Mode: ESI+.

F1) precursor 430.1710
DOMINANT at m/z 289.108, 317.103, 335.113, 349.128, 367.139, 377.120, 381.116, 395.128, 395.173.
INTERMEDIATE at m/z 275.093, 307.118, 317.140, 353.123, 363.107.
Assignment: Main product ions: 367.139 C18H23O8+, 349.128 C18H21O7+, 335.113 C17H19O7+, 317.103 C17H17O6+. Likely formula C19H24O10 ([M+NH4]+, ion C19H28NO10+). Estimated probability 0.97. Elutes at 5.1 min.

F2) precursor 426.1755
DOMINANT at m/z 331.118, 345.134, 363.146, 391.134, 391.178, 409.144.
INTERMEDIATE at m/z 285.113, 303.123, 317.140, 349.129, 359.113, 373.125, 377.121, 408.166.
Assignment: Fragments: 345.134 C19H21O6+, 331.118 C18H19O6+. The ion is C20H28NO9+. Elutes at 5.5 min.

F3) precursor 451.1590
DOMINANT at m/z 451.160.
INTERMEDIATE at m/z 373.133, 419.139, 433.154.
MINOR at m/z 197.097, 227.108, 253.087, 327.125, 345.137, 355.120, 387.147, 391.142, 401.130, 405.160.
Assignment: Tentative composition C22H27O10+. This scan alone may not settle the call. Elutes at 4.7 min.

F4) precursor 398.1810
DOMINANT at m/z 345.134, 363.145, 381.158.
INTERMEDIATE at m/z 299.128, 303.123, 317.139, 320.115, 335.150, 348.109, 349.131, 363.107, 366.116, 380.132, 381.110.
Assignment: Neutral losses: H2O + NH3 to 363.145. Fragments: 363.145 C19H23O7+, 345.134 C19H21O6+. Likely formula C19H24O8 ([M+NH4]+, ion C19H28NO8+). Elutes at 4.8 min.

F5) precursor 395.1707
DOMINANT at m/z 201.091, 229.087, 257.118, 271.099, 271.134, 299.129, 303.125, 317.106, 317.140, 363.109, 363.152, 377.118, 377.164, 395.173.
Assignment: Fragment formulas: 299.129 C18H19O4+, 271.134 C17H19O3+, 257.118 C16H17O3+, 229.087 C14H13O3+, 201.091 C13H13O2+. Likely formula C20H26O8 ([M+H]+, ion C20H27O8+). Estimated probability 0.92. Elutes at 5.2 min.

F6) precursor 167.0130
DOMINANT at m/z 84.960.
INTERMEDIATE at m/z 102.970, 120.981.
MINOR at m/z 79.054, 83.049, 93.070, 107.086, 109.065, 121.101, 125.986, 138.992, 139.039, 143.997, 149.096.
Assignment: Reads as inorganic or metal-containing ion. Estimated probability 0.80. Elutes at 4.6 min.

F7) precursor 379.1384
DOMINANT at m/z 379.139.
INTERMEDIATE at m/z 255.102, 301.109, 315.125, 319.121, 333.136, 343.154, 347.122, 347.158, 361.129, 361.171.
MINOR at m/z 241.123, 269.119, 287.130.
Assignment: Neutral losses: H2O to 361.129. Peaks explained: 361.129 C19H21O7+, 255.102 C16H15O3+, 241.123 C16H17O2+. Likely formula C19H22O8 ([M+H]+, ion C19H23O8+). Estimated probability 0.86. Elutes at 4.9 min.

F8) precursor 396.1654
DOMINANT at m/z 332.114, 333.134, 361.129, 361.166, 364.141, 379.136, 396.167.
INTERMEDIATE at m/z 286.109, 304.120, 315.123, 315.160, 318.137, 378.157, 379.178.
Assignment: Neutral losses: H2O + NH3 to 361.129. Assigned ions: 364.141 C18H22NO7+, 361.129 C19H21O7+, 333.134 C18H21O6+, 332.114 C17H18NO6+. Tentative composition C19H26NO8+. Elutes at 5.1 min.

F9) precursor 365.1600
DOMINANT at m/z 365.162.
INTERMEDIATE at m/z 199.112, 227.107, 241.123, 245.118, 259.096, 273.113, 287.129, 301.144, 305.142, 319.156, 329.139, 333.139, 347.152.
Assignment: Neutral losses: 2 H2O to 329.139, CH2O2 + H2O to 301.144. Assigned ions: 301.144 C18H21O4+, 287.129 C17H19O4+, 241.123 C16H17O2+. Likely formula C19H24O7 ([M+H]+, ion C19H25O7+). Estimated probability 0.97. Elutes at 5.4 min.

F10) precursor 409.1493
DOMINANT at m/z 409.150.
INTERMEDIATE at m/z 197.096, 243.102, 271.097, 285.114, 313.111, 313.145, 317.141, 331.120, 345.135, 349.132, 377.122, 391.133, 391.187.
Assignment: Fragment formulas: 271.097 C16H15O4+, 243.102 C15H15O3+, 197.096 C14H13O+. Likely formula C20H24O9 ([M+H]+, ion C20H25O9+). Elutes at 5.5 min.

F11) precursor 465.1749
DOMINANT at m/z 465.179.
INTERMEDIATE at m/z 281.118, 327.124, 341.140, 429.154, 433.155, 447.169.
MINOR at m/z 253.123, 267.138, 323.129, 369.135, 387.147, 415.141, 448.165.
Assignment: Neutral losses: 2 H2O to 429.154. Tentative composition C23H29O10+. This scan alone may not settle the call. Estimated probability 0.74. Elutes at 5.5 min.

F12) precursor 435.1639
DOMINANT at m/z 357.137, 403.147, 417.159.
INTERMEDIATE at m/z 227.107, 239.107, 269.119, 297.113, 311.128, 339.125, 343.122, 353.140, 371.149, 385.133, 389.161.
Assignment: Neutral losses: CH2O2 + H2O to 371.149. Tentative composition C22H27O9+. This scan alone may not settle the call. Elutes at 5.2 min.

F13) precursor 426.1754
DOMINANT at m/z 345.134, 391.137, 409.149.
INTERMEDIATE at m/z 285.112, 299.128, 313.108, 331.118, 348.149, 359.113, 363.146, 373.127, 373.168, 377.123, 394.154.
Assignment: Neutral losses: NH3 to 409.149, H2O + NH3 to 391.137. Assigned ions: 409.149 C20H25O9+, 345.134 C19H21O6+. The ion is C20H28NO9+. Estimated probability 1.00. Elutes at 4.8 min.

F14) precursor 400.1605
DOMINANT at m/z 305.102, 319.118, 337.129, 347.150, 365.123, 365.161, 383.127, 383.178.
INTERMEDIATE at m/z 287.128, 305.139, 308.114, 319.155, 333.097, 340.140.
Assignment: Neutral losses: H2O + NH3 to 365.123, C2H4O2 to 340.140. Main product ions: 365.123 C18H21O8+, 337.129 C17H21O7+, 319.118 C17H19O6+, 305.102 C16H17O6+. The ion is C18H26NO9+. Estimated probability 1.00. Elutes at 5.3 min.

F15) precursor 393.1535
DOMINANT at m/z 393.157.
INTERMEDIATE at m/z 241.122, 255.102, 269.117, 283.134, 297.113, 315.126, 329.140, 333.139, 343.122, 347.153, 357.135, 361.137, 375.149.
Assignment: Likely formula C20H24O8 ([M+H]+, ion C20H25O8+). Estimated probability 0.87. Elutes at 4.7 min.

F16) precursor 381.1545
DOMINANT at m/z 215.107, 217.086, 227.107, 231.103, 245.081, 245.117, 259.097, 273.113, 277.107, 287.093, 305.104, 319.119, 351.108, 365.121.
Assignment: Assigned ions: 287.093 C16H15O5+, 277.107 C15H17O5+, 259.097 C15H15O4+, 245.081 C14H13O4+, 217.086 C13H13O3+, 215.107 C14H15O2+. Likely formula C19H24O8 ([M+H]+, ion C19H25O8+). Estimated probability 0.94. Elutes at 4.7 min.

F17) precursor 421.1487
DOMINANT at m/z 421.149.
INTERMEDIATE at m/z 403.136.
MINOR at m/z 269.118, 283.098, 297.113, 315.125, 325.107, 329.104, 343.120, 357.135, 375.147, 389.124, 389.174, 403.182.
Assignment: Tentative composition C21H25O9+. This scan alone may not settle the call. Estimated probability 0.81. Elutes at 5.2 min.

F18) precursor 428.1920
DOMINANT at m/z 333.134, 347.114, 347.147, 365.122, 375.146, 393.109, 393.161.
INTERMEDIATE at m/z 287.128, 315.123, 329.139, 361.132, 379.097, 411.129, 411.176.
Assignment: The ion is C20H30NO9+. This scan alone may not settle the call. Elutes at 4.8 min.

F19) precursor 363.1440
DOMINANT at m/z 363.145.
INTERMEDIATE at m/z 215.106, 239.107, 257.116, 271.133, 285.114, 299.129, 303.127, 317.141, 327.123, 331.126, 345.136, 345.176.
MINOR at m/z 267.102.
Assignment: Neutral losses: 2 H2O to 327.123, CH2O2 + H2O to 299.129. Fragment formulas: 299.129 C18H19O4+, 239.107 C16H15O2+. Likely formula C19H22O7 ([M+H]+, ion C19H23O7+). Estimated probability 0.92. Elutes at 5.1 min.
Structure candidates for C19H22O7 [M+H]+, most likely first: Nagilactone C, CC(C)c1oc(=O)cc2c1C(O)C1OC(=O)C3(C)C(O)C4OC4C2(C)C13: 0.12; none of these: 0.88

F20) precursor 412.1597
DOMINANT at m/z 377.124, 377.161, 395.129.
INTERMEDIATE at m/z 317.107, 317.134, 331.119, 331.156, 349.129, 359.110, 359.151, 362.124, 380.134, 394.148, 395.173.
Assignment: Neutral losses: CH4O to 380.134, H2O + NH3 to 377.124. The ion is C19H26NO9+. This ion alone may not settle the call. Elutes at 4.7 min.

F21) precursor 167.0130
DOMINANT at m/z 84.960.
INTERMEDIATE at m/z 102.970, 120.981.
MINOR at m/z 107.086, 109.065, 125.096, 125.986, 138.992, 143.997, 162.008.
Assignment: Reads as inorganic or metal-containing ion. Estimated probability 0.80. Elutes at 5.4 min.

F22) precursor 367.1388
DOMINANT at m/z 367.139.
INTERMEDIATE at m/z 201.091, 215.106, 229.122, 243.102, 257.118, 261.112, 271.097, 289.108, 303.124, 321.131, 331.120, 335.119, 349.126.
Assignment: Neutral losses: CH2O2 + H2O to 303.124. Main product ions: 271.097 C16H15O4+, 243.102 C15H15O3+. Likely formula C18H22O8 ([M+H]+, ion C18H23O8+). Estimated probability 0.94. Elutes at 5.0 min.

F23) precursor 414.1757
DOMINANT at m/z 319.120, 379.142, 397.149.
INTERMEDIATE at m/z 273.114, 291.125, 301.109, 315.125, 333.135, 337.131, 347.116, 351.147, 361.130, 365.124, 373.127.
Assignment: Neutral losses: NH3 to 397.149. Main product ions: 397.149 C19H25O9+, 365.124 C18H21O8+. Tentative composition C19H28NO9+. Elutes at 4.9 min.

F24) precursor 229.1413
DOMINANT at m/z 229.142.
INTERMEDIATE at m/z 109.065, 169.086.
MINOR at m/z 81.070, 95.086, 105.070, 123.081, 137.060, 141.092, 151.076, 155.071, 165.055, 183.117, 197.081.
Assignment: The ion is C10H22NaO4+. This ion alone may not settle the call. Elutes at 4.7 min.

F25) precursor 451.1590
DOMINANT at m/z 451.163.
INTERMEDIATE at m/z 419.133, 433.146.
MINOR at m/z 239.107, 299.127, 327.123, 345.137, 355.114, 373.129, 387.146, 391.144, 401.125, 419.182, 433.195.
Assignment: Neutral losses: CH4O to 419.133. Tentative composition C22H27O10+. This scan alone may not settle the call. Estimated probability 0.80. Elutes at 5.3 min.

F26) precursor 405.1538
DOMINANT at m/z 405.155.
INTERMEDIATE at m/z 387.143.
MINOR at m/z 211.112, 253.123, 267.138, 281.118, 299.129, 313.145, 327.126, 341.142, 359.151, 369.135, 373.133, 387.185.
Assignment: Neutral losses: H2O to 387.143. Assigned ions: 313.145 C19H21O4+, 281.118 C18H17O3+, 253.123 C17H17O2+. Tentative composition C21H25O8+. Estimated probability 0.60. Elutes at 5.5 min.

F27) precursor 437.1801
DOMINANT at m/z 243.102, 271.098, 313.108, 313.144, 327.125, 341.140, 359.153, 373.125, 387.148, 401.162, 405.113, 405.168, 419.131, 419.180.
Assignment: The ion is C22H29O9+. This scan alone may not settle the call. Estimated probability 0.92. Elutes at 5.5 min.

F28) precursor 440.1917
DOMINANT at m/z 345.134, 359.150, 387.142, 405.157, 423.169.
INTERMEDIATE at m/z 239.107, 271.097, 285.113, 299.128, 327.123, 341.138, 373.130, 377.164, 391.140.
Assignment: Main product ions: 359.150 C20H23O6+, 345.134 C19H21O6+. Likely formula C21H26O9 ([M+NH4]+, ion C21H30NO9+). Estimated probability 0.91. Elutes at 5.4 min.

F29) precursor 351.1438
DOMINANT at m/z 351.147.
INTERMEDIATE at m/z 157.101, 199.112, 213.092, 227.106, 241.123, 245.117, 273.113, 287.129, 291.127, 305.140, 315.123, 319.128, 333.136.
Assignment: Neutral losses: 2 H2O to 315.123, CH2O2 + H2O to 287.129. Low-mass fragments fit 157.101 C12H13+. Elutes at 4.8 min.

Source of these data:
Source given for the study: environmental samples
Instrument: Q Exactive
Run details: material: dissolved organic matter from seawater (PPL extract); extract: solid phase extraction (PPL), methanol; method: C18 reverse phase, Q Exactive, positive ESI; setting: Station M
Dataset: Lab ETNP 2017 and 2018
